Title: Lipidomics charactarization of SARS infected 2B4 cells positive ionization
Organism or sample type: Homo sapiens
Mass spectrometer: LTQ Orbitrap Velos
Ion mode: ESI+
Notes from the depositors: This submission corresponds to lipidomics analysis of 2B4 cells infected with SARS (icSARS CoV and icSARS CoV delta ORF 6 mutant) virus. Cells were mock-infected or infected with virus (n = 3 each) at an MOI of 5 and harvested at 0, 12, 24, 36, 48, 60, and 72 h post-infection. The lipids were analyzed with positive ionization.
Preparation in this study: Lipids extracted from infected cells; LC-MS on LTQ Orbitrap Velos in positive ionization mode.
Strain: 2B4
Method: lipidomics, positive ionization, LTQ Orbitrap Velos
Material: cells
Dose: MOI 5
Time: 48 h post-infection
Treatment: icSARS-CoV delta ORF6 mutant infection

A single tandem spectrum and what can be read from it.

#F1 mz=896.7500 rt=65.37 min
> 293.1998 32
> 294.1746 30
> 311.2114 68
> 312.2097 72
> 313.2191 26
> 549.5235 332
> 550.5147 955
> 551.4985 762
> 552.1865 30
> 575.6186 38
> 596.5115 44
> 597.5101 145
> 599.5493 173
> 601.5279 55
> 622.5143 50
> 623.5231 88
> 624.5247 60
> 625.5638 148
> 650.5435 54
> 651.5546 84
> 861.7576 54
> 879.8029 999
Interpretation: Tentative composition C57H100NO6+. What was isolated is the M+2 isotope of that ion.
